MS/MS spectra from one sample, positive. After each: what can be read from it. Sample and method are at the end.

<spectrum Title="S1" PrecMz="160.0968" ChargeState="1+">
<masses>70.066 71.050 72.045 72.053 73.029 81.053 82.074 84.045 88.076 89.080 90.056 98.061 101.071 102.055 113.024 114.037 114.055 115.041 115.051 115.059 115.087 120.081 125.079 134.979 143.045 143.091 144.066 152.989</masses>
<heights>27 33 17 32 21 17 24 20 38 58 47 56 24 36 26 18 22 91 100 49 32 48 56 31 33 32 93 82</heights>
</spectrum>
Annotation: Ion C7H14NO3+, likely [M+H]+ of C7H13NO3; structure open. Some main peaks are unassigned, so the spectrum may be mixed. Retention time: 185 s.

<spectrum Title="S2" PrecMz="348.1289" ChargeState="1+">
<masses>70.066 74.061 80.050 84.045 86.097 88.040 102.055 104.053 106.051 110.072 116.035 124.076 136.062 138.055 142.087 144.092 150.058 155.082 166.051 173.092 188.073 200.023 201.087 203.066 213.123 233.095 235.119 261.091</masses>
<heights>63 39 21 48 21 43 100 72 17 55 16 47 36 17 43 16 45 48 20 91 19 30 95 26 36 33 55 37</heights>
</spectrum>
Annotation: Ion formula probably C14H22NO9+. Another ion of the same compound would help confirm this. Retention time: 185 s.

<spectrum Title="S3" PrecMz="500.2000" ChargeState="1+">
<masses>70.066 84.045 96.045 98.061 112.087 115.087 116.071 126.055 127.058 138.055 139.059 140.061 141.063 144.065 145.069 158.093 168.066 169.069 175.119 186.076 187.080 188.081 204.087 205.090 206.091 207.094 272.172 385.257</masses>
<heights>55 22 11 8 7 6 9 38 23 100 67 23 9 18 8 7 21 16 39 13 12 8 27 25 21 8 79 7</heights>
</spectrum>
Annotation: By mass alone: 168.066 C8H10NO3+, 158.093 C6H12N3O2+, 144.065 C6H10NO3+, 138.055 C7H8NO2+, 126.055 C6H8NO2+, 116.071 C5H10NO2+, 115.087 C5H11N2O+, 112.087 C5H10N3+, 98.061 C5H8NO+. Retention time: 199 s.

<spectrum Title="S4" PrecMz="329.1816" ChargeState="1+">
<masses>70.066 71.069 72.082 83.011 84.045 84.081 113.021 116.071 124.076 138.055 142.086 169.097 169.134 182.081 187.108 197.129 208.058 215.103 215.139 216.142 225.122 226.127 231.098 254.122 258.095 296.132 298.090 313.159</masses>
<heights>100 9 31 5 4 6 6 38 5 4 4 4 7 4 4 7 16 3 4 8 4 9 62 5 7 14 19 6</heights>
<ann>"C4H8N+" "" "C4H10N+" "" "" "C5H10N+" "" "C5H10NO2+" "C7H10NO+" "C7H8NO2+" "" "" "C9H17N2O+" "" "" "C10H17N2O2+" "" "" "" "" "" "" "C9H15N2O5+ loss of C5H10N2" "" "" "" "" ""</ann>
</spectrum>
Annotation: Ion formula probably C14H25N4O5+. This scan alone may not settle the call. Confidence 0.81. Retention time: 187 s.

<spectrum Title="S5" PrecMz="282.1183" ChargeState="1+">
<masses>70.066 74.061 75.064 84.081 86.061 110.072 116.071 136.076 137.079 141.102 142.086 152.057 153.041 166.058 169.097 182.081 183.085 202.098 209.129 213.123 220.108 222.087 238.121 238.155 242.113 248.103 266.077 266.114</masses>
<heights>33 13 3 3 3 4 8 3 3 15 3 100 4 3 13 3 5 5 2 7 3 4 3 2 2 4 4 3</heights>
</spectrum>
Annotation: Ion formula probably C10H20NO8+. Another ion of the same compound would help confirm this. Retention time: 182 s.

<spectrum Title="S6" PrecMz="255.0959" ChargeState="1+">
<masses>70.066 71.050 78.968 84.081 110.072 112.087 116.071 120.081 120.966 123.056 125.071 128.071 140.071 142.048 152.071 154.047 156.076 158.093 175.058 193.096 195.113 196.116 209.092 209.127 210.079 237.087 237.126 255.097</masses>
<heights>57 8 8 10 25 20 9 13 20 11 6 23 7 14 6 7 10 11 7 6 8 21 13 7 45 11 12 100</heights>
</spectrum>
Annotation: Ion formula probably C9H16N2NaO5+. Another ion of the same compound would help confirm this. Retention time: 182 s.

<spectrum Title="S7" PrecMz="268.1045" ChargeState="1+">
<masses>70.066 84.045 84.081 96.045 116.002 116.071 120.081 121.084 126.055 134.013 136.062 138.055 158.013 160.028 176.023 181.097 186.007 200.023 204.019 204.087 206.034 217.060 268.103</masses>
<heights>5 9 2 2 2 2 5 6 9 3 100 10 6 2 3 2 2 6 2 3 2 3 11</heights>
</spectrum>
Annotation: Neutral losses: C5H8O4 to 136.062. By mass alone: 138.055 C7H8NO2+, 136.062 C5H6N5+, 126.055 C6H8NO2+, 84.045 C4H6NO+. Possible markers: 136.062 (protonated adenine). Ranked ion formulas (unconfirmed): C10H14N5O4+ (62% of fragment height). Retention time: 188 s.

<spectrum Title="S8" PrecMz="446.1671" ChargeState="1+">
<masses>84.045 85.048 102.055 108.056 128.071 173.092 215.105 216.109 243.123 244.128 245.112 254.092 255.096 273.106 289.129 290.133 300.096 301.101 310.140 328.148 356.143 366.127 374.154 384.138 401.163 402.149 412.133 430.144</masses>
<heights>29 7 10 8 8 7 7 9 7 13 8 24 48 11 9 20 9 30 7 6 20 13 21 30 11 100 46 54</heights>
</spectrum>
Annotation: By mass alone: 173.092 C7H13N2O3+, 128.071 C6H10NO2+, 108.056 C5H6N3+, 102.055 C4H8NO2+, 84.045 C4H6NO+. Possible markers: 84.045 (glutamate or glutamine fragment). Retention time: 186 s.

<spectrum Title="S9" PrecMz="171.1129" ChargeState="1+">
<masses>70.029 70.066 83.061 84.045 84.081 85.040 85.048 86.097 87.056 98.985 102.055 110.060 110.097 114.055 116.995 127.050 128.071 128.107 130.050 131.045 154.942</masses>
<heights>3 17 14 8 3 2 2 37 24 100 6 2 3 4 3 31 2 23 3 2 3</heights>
<ann>"" "C4H8N+" "C4H7N2+ loss of C4H8O2" "C4H6NO+ loss of C4H9NO" "" "" "" "C5H12N+ loss of C3H3NO2" "C3H7N2O+ loss of C5H8O" "" "C4H8NO2+ loss of C4H7N" "" "" "" "" "C5H7N2O2+ loss of C3H8" "" "C7H14NO+ loss of HNCO" "" "" ""</ann>
</spectrum>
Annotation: Ion formula probably C8H15N2O2+. May be an in-source fragment. Confidence 0.86. Retention time: 182 s.

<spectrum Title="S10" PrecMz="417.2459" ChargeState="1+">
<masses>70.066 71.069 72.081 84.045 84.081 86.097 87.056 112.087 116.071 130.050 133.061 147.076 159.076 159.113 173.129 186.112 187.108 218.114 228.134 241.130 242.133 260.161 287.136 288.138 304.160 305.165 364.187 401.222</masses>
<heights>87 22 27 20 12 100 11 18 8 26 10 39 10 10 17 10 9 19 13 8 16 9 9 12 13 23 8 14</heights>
<ann>"C4H8N+" "" "C4H10N+" "C4H6NO+" "C5H10N+" "C5H12N+" "C3H7N2O+" "C5H10N3+" "C5H10NO2+" "C5H8NO3+" "C4H9N2O3+" "C5H11N2O3+" "C6H11N2O3+" "C7H15N2O2+" "C8H17N2O2+" "C9H16NO3+" "C8H15N2O3+" "C8H16N3O4+" "C10H18N3O3+" "C10H17N4O3+" "" "C11H22N3O4+" "C11H19N4O5+" "" "" "" "" ""</ann>
</spectrum>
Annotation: Ion C17H33N6O6+, likely [M+H]+ of C17H32N6O6; structure open. Likely class: Polypeptides. This scan alone may not settle the call. Confidence 0.89. Retention time: 189 s.

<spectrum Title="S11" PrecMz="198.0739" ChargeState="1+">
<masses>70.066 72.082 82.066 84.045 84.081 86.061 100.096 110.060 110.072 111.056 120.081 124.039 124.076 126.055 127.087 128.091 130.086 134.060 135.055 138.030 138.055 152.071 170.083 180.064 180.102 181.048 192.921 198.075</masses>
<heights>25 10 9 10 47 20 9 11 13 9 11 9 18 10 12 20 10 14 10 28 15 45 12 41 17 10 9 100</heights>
<ann>"C4H8N+" "C4H10N+" "C5H8N+" "C4H6NO+" "C5H10N+" "C4H8NO+" "" "C6H8NO+ loss of CH5NaO3" "" "" "" "C6H6NO2+ loss of CH7NaO2" "C7H10NO+ loss of H3NaO3" "C6H8NO2+ loss of CH5NaO2" "" "" "C6H12NO2+ loss of CHNaO2" "" "" "" "C7H8NO2+ loss of H5NaO2" "" "" "C7H11NNaO3+ loss of H2O" "" "C7H10NaO4+ loss of NH3" "" "precursor"</ann>
</spectrum>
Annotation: Ion formula probably C7H13NNaO4+. Another ion of the same compound would help confirm this. Confidence 0.86. Retention time: 189 s.

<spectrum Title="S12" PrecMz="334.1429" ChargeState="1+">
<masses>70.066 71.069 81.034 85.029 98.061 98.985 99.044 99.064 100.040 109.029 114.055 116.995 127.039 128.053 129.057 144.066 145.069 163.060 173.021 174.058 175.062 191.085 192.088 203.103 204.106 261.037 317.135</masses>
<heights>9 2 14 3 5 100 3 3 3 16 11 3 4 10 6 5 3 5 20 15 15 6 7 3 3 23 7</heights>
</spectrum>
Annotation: By mass alone: 163.060 C6H11O5+, 114.055 C5H8NO2+, 109.029 C6H5O2+, 98.061 C5H8NO+, 81.034 C5H5O+. Retention time: 202 s.

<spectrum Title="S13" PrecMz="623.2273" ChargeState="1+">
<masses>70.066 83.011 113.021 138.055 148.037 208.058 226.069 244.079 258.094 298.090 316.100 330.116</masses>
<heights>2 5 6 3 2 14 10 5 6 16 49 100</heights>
<ann>"" "C2H4NaO2+" "C3H6NaO3+" "" "" "C8H11NNaO4+" "C8H13NNaO5+" "C8H15NNaO6+" "C9H17NNaO6+" "C11H17NNaO7+" "C11H19NNaO8+" "C12H21NNaO8+"</ann>
</spectrum>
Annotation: Ion formula probably C23H40N2NaO16+. Confidence 0.57. Retention time: 178 s.

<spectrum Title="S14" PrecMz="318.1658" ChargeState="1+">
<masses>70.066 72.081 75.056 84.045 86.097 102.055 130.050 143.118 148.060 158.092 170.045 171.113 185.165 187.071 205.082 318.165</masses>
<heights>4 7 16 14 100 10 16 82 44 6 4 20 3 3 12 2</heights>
<ann>"C4H8N+" "C4H10N+" "C2H7N2O+" "C4H6NO+" "C5H12N+" "C4H8NO2+" "C5H8NO3+" "C7H15N2O+" "C5H10NO4+" "C6H12N3O2+" "" "C8H15N2O2+" "" "" "C7H13N2O5+" "precursor"</ann>
</spectrum>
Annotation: Tentatively Leu-Gly-Glu, CC(C)CC(N)C(=O)NCC(=O)NC(CCC(=O)O)C(=O)O or a related isomer (C13H23N3O6, [M+H]+). Likely class: Polypeptides. Confidence 0.51. Retention time: 199 s.

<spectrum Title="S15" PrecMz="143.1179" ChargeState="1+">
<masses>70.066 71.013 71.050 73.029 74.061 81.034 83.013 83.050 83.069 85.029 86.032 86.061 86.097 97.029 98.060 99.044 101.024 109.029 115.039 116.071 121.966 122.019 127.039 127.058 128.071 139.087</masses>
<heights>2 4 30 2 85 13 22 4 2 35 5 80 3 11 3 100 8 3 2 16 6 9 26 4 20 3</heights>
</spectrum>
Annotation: Composition C7H15N2O+; not identified further. This scan alone may not settle the call. Some main peaks are unassigned, so the spectrum may be mixed. Retention time: 202 s.

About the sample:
Source: Streptomyces clavuligerus
MS platform: Q Exactive
Run details: genotype: nocE overexpression; extract: methanol
Dataset: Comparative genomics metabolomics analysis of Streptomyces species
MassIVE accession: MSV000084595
